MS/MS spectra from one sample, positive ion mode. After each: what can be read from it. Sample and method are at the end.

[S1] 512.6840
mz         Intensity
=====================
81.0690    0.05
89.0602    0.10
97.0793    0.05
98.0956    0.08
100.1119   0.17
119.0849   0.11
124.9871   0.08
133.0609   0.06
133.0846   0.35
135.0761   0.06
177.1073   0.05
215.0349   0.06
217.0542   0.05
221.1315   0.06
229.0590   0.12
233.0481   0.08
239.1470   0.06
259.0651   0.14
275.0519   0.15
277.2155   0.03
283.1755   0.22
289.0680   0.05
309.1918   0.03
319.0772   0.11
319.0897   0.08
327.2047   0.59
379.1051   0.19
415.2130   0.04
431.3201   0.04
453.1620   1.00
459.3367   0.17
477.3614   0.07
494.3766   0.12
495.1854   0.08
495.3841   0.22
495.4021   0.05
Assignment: Fragments with one fitting formula: 119.0849 C9H11+, 100.1119 C6H14N+, 98.0956 C6H12N+, 89.0602 C4H9O2+. It comes off at 0.7 min.

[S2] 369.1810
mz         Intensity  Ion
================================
83.0508    0.11
175.0151   0.07
227.0435   0.02
257.0583   0.14
313.1193   1.00       C17H17N2O4+ (C4H8 lost)
369.1829   0.75       C21H25N2O4+ (precursor)
Assignment: Ion formula probably C21H25N2O4+. This scan alone may not settle the call. It comes off at 0.8 min.

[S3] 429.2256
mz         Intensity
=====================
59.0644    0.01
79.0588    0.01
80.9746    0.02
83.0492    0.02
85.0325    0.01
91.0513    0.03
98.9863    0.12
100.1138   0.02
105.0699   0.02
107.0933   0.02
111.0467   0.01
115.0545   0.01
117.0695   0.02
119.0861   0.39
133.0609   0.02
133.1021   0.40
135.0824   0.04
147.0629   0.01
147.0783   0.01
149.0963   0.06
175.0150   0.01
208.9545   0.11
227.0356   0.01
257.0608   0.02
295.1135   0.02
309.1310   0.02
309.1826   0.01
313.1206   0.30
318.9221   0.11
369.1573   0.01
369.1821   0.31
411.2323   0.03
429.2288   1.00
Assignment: Fragments with one fitting formula: 133.1021 C10H13+, 119.0861 C9H11+. It comes off at 0.8 min.

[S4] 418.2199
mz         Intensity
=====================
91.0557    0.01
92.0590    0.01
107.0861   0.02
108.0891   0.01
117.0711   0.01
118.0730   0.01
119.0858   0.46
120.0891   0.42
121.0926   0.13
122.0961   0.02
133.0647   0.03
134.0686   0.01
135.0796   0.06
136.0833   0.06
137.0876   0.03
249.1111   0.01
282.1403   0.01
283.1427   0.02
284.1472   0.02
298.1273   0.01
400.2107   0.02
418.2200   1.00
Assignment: Ion formula probably C23H32NO6+. The call may need more than this one scan. It comes off at 0.8 min.

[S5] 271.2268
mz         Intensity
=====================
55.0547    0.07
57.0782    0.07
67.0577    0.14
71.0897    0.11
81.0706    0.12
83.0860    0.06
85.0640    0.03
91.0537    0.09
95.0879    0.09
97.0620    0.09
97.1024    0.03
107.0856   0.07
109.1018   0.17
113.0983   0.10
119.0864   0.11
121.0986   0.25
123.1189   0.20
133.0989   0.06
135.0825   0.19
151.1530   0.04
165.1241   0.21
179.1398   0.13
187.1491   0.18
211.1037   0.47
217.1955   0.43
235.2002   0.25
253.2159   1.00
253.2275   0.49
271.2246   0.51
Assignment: Mass differences fit H2O to 253.2159, 3 H2O to 217.1955. Fragments with one fitting formula: 109.1018 C8H13+, 83.0860 C6H11+, 81.0706 C6H9+, 55.0547 C4H7+. It comes off at 0.7 min.

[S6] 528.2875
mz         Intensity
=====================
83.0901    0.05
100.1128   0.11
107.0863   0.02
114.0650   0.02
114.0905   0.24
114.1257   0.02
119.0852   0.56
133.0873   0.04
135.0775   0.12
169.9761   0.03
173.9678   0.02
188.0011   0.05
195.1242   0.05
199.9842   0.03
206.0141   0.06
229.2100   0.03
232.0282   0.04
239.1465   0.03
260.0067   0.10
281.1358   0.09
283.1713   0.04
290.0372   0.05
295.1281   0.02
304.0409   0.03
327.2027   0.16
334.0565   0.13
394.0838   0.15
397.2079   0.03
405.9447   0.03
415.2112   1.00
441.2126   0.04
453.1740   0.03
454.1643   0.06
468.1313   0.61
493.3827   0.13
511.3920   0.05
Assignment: Fragments with one fitting formula: 119.0852 C9H11+, 100.1128 C6H14N+. It comes off at 0.6 min.

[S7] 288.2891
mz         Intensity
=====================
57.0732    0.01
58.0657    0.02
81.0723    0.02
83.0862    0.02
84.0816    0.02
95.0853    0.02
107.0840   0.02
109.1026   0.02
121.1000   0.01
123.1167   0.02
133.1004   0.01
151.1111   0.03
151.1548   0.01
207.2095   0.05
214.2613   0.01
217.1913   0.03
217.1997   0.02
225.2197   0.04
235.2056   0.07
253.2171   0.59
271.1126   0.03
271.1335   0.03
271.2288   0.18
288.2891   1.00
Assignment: Ion formula probably C17H38NO2+. It comes off at 0.7 min.

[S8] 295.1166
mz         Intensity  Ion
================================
77.0409    0.02
79.0563    0.02
84.0808    0.02
97.0271    0.03
105.0710   0.10
127.0387   0.02
133.0650   1.00       C9H9O+
151.0738   0.04
161.1295   0.03
237.1871   0.03
247.0930   0.03
259.2094   0.02
277.1012   0.03
277.1180   0.05
277.2145   0.16
278.2088   0.02
295.1170   0.50       C15H19O6+ (precursor)
Assignment: Ion formula probably C15H19O6+. This ion alone may not settle the call. It comes off at 0.7 min.

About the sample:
Species: Homo sapiens
Material: plasma
Method: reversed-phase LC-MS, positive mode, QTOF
Treatment: rest
Clinical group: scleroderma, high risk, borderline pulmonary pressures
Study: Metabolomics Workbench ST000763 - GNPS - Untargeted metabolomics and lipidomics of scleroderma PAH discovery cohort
